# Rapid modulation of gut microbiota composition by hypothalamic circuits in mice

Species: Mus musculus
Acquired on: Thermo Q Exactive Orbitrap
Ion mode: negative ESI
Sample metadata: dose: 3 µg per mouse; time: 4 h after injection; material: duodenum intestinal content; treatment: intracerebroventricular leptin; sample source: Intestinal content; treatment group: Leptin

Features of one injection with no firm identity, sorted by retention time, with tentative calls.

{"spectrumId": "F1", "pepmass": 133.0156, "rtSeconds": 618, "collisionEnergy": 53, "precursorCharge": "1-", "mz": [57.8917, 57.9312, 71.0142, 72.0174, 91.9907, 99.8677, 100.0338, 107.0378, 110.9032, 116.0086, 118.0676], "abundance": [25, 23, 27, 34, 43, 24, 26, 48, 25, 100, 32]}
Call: Best ion formula, uncertain: C5HN4O-. This scan alone may not settle the call. Some main peaks are unassigned, so the spectrum may be mixed.

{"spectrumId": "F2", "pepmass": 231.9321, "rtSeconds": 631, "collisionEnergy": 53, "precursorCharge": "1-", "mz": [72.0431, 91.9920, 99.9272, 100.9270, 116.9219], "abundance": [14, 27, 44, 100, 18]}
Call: Likely inorganic or metal-containing ion. Estimated probability 0.80.

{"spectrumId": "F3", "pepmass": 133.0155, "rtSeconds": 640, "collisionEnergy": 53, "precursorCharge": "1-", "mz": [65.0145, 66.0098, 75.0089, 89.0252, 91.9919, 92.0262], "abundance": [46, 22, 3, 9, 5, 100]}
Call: Best ion formula, uncertain: C5HN4O-. Some main peaks are unassigned, so the spectrum may be mixed.

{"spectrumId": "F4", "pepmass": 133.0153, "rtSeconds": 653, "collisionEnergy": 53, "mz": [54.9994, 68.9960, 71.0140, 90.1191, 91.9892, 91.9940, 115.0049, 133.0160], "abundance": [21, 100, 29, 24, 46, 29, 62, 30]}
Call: Best ion formula, uncertain: C5HN4O-. This scan alone may not settle the call. Some main peaks are unassigned, so the spectrum may be mixed.

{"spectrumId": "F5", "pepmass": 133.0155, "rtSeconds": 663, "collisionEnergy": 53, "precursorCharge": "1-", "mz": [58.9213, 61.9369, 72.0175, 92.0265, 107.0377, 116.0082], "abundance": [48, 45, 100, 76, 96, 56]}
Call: Best ion formula, uncertain: C5HN4O-. This scan alone may not settle the call. Some main peaks are unassigned, so the spectrum may be mixed.

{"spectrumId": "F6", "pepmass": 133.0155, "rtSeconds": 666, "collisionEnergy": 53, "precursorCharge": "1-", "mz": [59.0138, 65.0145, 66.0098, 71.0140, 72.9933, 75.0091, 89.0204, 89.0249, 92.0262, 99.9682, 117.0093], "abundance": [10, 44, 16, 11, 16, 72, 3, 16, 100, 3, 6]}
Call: The ion is C4H5O5-. Some main peaks are unassigned, so the spectrum may be mixed.

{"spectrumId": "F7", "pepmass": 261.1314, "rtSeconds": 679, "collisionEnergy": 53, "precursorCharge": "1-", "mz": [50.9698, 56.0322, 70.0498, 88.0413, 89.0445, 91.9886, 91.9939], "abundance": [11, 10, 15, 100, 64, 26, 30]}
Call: Best ion formula, uncertain: C8H17N6O4-. This scan alone may not settle the call. Some main peaks are unassigned, so the spectrum may be mixed.

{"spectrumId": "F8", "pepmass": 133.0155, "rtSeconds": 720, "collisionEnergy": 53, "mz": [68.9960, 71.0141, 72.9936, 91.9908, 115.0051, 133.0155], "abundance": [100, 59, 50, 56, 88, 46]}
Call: Best ion formula, uncertain: C5HN4O-. This scan alone may not settle the call. Some main peaks are unassigned, so the spectrum may be mixed.

{"spectrumId": "F9", "pepmass": 228.9945, "rtSeconds": 729, "collisionEnergy": 53, "precursorCharge": "1-", "mz": [57.0870, 60.8897, 61.9884, 68.9959, 69.9994, 73.0618, 91.9906, 112.9870, 113.9904, 114.0798, 227.1537], "abundance": [9, 8, 11, 100, 35, 10, 18, 11, 11, 9, 10], "ann": ["", "", "", "CF3-", "", "", "", "", "", "", ""]}
Call: Best ion formula, uncertain: C4H3F6O4-. This scan alone may not settle the call. Estimated probability 0.80.

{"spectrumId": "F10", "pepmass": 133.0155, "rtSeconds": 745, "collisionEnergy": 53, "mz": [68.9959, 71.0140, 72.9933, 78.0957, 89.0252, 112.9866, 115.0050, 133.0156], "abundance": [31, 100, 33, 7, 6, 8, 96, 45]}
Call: Best ion formula, uncertain: C5HN4O-. This scan alone may not settle the call. Some main peaks are unassigned, so the spectrum may be mixed.

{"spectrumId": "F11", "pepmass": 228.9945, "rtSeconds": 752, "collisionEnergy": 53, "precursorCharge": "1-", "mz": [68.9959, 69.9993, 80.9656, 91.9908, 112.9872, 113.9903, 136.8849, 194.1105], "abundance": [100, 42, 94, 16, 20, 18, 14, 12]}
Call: Best ion formula, uncertain: C4H3F6O4-. This scan alone may not settle the call. Some main peaks are unassigned, so the spectrum may be mixed.

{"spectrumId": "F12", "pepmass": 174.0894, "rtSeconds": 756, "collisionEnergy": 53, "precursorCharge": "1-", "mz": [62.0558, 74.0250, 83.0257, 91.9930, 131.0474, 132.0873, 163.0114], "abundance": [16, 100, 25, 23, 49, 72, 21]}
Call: Neutral losses: C3H9NO2 to 83.0257. Fragments with one fitting formula: 74.0250 C2H4NO2-.

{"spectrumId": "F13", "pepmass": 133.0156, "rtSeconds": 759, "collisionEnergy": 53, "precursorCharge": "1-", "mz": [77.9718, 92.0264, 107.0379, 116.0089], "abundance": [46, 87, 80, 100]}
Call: Best ion formula, uncertain: C5HN4O-. This scan alone may not settle the call. Some main peaks are unassigned, so the spectrum may be mixed.

{"spectrumId": "F14", "pepmass": 214.0494, "rtSeconds": 762, "collisionEnergy": 53, "precursorCharge": "1-", "mz": [78.9595, 79.9643, 91.9877, 91.9926, 140.0131, 141.0178, 154.0006], "abundance": [100, 2, 1, 2, 5, 1, 1], "ann": ["O3P- metaphosphate", "", "", "", "", "", ""]}
Call: [M-H]- of C5H14NO6P, probably glycerol-3-phosphoethanolamine, NCCOP(=O)(O)OCC(O)CO. Estimated probability 0.76.
Candidates for C5H14NO6P [M-H]-, with the chance of each: 0.76 glycerol-3-phosphoethanolamine, NCCOP(=O)(O)OCC(O)CO; 0.03 NCCOP(=O)(O)OC(CO)CO (in silico); 0.21 other

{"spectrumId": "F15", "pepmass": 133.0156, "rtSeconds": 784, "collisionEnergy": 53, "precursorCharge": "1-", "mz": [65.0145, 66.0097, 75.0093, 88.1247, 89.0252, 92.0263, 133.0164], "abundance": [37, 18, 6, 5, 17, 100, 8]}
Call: Best ion formula, uncertain: C5HN4O-. Some main peaks are unassigned, so the spectrum may be mixed.
